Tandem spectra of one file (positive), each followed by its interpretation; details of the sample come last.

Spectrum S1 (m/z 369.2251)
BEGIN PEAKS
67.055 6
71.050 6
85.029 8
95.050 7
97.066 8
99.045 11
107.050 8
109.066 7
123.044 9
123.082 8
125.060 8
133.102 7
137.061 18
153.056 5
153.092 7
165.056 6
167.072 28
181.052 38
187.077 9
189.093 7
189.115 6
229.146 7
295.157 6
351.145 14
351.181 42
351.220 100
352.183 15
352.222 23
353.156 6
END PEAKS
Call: By mass alone: 85.029 C4H5O2+, 67.055 C5H7+. No confident formula. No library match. It comes off at 2.1 min.

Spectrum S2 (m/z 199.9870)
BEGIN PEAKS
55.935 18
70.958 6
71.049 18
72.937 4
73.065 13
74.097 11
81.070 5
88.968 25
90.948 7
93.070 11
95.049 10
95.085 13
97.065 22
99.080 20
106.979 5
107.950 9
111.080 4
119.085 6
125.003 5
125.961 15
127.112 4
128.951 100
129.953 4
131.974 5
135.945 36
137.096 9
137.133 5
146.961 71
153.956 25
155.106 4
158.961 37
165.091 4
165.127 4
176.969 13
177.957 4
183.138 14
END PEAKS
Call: Likely inorganic or metal-containing ion. It comes off at 1.8 min.

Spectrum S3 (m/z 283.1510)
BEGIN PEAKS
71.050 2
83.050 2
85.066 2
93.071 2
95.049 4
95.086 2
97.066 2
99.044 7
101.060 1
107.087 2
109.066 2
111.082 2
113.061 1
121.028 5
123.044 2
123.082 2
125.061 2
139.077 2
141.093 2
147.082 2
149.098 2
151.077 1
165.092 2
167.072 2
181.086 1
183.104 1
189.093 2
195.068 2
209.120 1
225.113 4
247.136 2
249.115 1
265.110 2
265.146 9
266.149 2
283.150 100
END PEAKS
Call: By mass alone: 125.061 C7H9O2+, 113.061 C6H9O2+, 111.082 C7H11O+, 109.066 C7H9O+, 107.087 C8H11+, 95.086 C7H11+, 93.071 C7H9+. Tentative formulas, best first: C15H23O5+ 0.13. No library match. It comes off at 1.8 min.

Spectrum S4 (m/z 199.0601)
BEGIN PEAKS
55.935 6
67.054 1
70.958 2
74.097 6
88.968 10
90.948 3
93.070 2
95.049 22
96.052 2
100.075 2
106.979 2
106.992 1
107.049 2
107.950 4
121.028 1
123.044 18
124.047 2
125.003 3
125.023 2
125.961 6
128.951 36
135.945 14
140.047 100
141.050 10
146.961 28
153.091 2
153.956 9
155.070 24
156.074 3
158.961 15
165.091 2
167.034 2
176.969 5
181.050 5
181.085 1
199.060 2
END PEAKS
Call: [M+H]+ of C9H10O5; a weak lead is Syringic acid, COc1cc(C(=O)O)cc(OC)c1O or something close to it. It comes off at 2.0 min.
Possible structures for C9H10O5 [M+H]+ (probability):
- Syringic acid, COc1cc(C(=O)O)cc(OC)c1O 0.42
- 3-Hydroxy-4,5-dimethoxybenzoic acid, COc1cc(C(=O)O)cc(O)c1OC 0.18
- other 0.40
Annotated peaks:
- m/z 95.049 C6H7O+
- m/z 123.044 C7H7O2+ (loss of C2H4O3)
- m/z 155.070 C8H11O3+ (loss of CO2)
- m/z 181.050 C9H9O4+ (loss of H2O)
- m/z 199.060 C9H11O5+ precursor

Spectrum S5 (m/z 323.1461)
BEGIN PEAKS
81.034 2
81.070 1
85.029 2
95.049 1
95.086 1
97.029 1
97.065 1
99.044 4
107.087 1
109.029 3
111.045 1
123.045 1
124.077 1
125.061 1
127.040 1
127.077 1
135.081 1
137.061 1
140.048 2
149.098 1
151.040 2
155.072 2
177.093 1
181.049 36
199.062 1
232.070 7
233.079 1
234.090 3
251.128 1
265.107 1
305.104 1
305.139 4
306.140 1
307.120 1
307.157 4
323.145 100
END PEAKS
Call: Ion formula probably C15H24NaO6+. It comes off at 2.0 min.
Annotated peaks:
- m/z 81.034 C5H5O+
- m/z 85.029 C4H5O2+
- m/z 95.049 C6H7O+
- m/z 99.044 C5H7O2+
- m/z 109.029 C6H5O2+
- m/z 151.040 C8H7O3+
- m/z 155.072 C8H11O3+
- m/z 181.049 C9H9O4+
- m/z 323.145 C15H24NaO6+ precursor

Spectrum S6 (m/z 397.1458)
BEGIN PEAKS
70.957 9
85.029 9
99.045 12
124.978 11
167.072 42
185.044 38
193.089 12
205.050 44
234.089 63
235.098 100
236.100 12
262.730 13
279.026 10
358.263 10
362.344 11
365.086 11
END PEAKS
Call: By mass alone: 85.029 C4H5O2+. No confident formula. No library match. It comes off at 1.8 min.

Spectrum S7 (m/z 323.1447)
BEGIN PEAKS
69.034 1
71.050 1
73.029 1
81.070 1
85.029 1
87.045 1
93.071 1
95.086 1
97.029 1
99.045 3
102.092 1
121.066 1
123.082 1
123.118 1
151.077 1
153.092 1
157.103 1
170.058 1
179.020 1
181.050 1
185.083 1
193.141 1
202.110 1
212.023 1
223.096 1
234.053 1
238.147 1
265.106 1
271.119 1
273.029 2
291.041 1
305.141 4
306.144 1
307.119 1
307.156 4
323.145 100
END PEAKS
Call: Ion formula probably C15H24NaO6+. Another ion of the same compound would help confirm this. It comes off at 1.8 min.

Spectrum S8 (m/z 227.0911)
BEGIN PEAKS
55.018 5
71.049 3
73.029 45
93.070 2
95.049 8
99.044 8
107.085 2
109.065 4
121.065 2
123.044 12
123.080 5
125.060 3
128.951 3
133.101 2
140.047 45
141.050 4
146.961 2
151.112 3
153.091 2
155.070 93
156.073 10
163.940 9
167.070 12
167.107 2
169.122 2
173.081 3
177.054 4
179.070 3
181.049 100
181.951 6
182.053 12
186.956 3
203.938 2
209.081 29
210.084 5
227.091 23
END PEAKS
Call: [M+H]+ of C11H14O5; a weak lead is COc1cc(C(=O)CCO)cc(OC)c1O or something close to it. It comes off at 1.9 min.
Possible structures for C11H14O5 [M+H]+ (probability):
- COc1cc(C(=O)CCO)cc(OC)c1O 0.27
- COc1cc(C(=O)CCO)cc(CO)c1O 0.03
- other 0.70
Annotated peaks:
- m/z 55.018 C3H3O+
- m/z 73.029 C3H5O2+
- m/z 95.049 C6H7O+
- m/z 99.044 C5H7O2+
- m/z 123.044 C7H7O2+
- m/z 155.070 C8H11O3+ (loss of C3H4O2)
- m/z 167.070 C9H11O3+ (loss of C2H4O2)
- m/z 181.049 C9H9O4+ (loss of C2H6O)
- m/z 209.081 C11H13O4+ (loss of H2O)
- m/z 227.091 C11H15O5+ precursor

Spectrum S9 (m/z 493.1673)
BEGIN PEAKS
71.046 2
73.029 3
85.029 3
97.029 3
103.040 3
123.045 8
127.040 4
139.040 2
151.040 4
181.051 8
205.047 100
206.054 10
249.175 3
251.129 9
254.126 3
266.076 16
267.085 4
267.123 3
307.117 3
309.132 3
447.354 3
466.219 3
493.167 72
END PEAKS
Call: C22H30NaO11+; most likely C22H30O11 as [M+Na]+. No structure assigned. A better scan would help confirm this. It comes off at 1.8 min.
Possible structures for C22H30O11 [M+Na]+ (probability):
- COc1cc(C(O)C(CO)Oc2c(OC)cc(C(O)C(O)CO)cc2OC)cc(OC)c1O (in silico) 0.16
- other 0.84
Annotated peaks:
- m/z 123.045 C7H7O2+
- m/z 151.040 C8H7O3+
- m/z 205.047 C9H10NaO4+
- m/z 251.129 C14H19O4+
- m/z 493.167 C22H30NaO11+ precursor

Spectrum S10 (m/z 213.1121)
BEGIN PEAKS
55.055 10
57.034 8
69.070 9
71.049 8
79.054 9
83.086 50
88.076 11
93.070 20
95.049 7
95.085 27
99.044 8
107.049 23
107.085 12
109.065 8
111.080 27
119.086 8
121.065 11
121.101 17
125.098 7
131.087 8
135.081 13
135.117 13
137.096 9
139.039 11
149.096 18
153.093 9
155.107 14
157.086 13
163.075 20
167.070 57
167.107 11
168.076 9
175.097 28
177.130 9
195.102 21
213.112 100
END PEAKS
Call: C11H17O4+; most likely C11H16O4 as [M+H]+. No structure assigned. It comes off at 2.1 min.
Annotated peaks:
- m/z 55.055 C4H7+
- m/z 57.034 C3H5O+
- m/z 69.070 C5H9+
- m/z 71.049 C4H7O+
- m/z 79.054 C6H7+
- m/z 83.086 C6H11+
- m/z 93.070 C7H9+
- m/z 95.049 C6H7O+
- m/z 95.085 C7H11+
- m/z 99.044 C5H7O2+
- m/z 107.049 C7H7O+
- m/z 107.085 C8H11+
- m/z 109.065 C7H9O+
- m/z 111.080 C7H11O+
- m/z 119.086 C9H11+ (loss of C2H6O4)
- m/z 121.065 C8H9O+ (loss of C3H8O3)
- m/z 121.101 C9H13+ (loss of C2H4O4)
- m/z 135.081 C9H11O+ (loss of C2H6O3)
- m/z 135.117 C10H15+ (loss of CH2O4)
- m/z 137.096 C9H13O+ (loss of C2H4O3)
- m/z 139.039 C7H7O3+ (loss of C4H10O)
- m/z 149.096 C10H13O+ (loss of CH2O2 + H2O)
- m/z 155.107 C9H15O2+ (loss of C2H2O2)
- m/z 157.086 C8H13O3+ (loss of C3H4O)
- m/z 163.075 C10H11O2+ (loss of CH6O2)
- m/z 167.070 C9H11O3+ (loss of C2H6O)
- m/z 167.107 C10H15O2+ (loss of CH2O2)
- m/z 175.097 C8H15O4+ (loss of C3H2)
- m/z 195.102 C11H15O3+ (loss of H2O)
- m/z 213.112 C11H17O4+ precursor

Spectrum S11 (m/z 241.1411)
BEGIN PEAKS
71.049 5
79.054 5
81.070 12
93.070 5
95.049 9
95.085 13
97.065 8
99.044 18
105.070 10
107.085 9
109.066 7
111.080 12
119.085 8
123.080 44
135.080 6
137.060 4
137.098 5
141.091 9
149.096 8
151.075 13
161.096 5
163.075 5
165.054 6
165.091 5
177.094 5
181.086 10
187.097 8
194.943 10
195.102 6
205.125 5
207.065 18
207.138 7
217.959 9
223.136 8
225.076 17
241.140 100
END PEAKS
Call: By mass alone: 105.070 C8H9+, 81.070 C6H9+, 79.054 C6H7+. No confident formula. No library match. It comes off at 1.9 min.

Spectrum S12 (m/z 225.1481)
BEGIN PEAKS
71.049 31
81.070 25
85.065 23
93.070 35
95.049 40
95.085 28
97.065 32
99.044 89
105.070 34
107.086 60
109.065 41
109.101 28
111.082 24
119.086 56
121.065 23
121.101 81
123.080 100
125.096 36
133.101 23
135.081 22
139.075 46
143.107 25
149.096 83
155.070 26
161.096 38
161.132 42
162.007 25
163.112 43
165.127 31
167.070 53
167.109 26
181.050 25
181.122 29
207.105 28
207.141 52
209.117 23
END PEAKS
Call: C13H21O3+; most likely C13H20O3 as [M+H]+. No structure assigned. It comes off at 2.0 min.
Annotated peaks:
- m/z 71.049 C4H7O+
- m/z 81.070 C6H9+
- m/z 85.065 C5H9O+
- m/z 93.070 C7H9+
- m/z 95.049 C6H7O+
- m/z 95.085 C7H11+
- m/z 97.065 C6H9O+
- m/z 99.044 C5H7O2+
- m/z 105.070 C8H9+
- m/z 107.086 C8H11+
- m/z 109.065 C7H9O+
- m/z 109.101 C8H13+
- m/z 111.082 C7H11O+
- m/z 119.086 C9H11+
- m/z 121.065 C8H9O+
- m/z 121.101 C9H13+
- m/z 133.101 C10H13+ (loss of C3H8O3)
- m/z 135.081 C9H11O+ (loss of C4H10O2)
- m/z 139.075 C8H11O2+ (loss of C5H10O)
- m/z 143.107 C8H15O2+ (loss of C5H6O)
- m/z 149.096 C10H13O+ (loss of C3H8O2)
- m/z 155.070 C8H11O3+ (loss of C5H10)
- m/z 161.096 C11H13O+ (loss of C2H8O2)
- m/z 161.132 C12H17+ (loss of CH2O2 + H2O)
- m/z 163.112 C11H15O+ (loss of C2H6O2)
- m/z 165.127 C11H17O+ (loss of C2H4O2)
- m/z 167.070 C9H11O3+ (loss of C4H10)
- m/z 181.122 C11H17O2+ (loss of C2H4O)
- m/z 209.117 C12H17O3+ (loss of CH4)

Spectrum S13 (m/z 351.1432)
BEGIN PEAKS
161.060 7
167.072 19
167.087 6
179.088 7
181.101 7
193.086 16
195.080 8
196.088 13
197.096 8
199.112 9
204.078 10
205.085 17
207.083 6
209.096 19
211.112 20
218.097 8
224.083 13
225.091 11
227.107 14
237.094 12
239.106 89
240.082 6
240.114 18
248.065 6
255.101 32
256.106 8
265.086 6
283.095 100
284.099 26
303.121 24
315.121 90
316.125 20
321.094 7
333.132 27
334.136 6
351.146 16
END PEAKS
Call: Losses from the precursor: H2O to 333.132, 2 H2O to 315.121, C6H10O4 to 205.085. No confident formula. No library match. It comes off at 2.0 min.

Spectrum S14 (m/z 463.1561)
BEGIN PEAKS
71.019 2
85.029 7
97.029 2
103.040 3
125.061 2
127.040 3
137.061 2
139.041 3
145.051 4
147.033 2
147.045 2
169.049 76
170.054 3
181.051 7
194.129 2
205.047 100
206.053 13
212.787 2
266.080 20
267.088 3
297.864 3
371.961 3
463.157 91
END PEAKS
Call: C21H28NaO10+; most likely C21H28O10 as [M+Na]+. No structure assigned. It comes off at 1.8 min.
Possible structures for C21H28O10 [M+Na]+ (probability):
- COc1cc(C(O)C(CO)Oc2c(OC)cc(C(O)C(O)CO)cc2OC)ccc1O 0.45
- other 0.55
Annotated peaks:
- m/z 85.029 C4H5O2+
- m/z 169.049 C8H9O4+
- m/z 181.051 C9H9O4+
- m/z 205.047 C9H10NaO4+
- m/z 463.157 C21H28NaO10+ precursor

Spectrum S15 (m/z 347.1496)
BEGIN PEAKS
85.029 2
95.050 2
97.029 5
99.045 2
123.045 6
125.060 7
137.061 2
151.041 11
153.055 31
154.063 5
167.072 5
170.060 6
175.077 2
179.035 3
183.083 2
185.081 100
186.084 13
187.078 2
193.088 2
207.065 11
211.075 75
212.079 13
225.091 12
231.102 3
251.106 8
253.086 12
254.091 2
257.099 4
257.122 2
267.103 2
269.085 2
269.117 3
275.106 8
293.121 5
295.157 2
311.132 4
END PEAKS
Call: C19H23O6+; most likely C19H22O6 as [M+H]+. No structure assigned. A better scan would help confirm this. It comes off at 1.8 min.
Possible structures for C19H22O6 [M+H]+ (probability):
- Oc1ccc2cc1-c1cc(ccc1O)CC(O)C(O)CC(O)C(O)C2 0.29
- Oc1ccc2cc1-c1cc(ccc1O)CC(O)C(O)C(O)CC(O)C2 0.09
- other 0.62
Annotated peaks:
- m/z 97.029 C5H5O2+
- m/z 123.045 C7H7O2+
- m/z 125.060 C7H9O2+
- m/z 153.055 C8H9O3+
- m/z 185.081 C9H13O4+
- m/z 207.065 C11H11O4+
- m/z 211.075 C14H11O2+
- m/z 225.091 C15H13O2+
- m/z 251.106 C17H15O2+ (loss of C2H8O4)
- m/z 253.086 C16H13O3+ (loss of C3H10O3)
- m/z 275.106 C19H15O2+ (loss of H8O4)

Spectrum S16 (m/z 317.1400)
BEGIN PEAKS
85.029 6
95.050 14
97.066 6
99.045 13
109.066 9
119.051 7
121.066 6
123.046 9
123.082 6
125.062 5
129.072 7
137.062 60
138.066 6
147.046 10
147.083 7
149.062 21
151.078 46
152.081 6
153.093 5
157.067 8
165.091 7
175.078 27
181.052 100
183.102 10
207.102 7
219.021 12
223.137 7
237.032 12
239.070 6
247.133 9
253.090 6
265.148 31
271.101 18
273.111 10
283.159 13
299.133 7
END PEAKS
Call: Ion formula probably C18H21O5+. A better scan would help confirm this. Some main peaks are unassigned, so the spectrum may be mixed. It comes off at 2.0 min.

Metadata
Organism or sample type: Homo sapiens
Mass spectrometer: Q Exactive
Preparation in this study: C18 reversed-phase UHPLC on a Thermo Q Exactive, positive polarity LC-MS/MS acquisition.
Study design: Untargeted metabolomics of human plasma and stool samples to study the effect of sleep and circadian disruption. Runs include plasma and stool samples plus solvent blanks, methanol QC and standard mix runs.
Method: C18 RP-UHPLC, positive mode, Q Exactive
Material: feces
Data set: ONR HumanStudy
Accession: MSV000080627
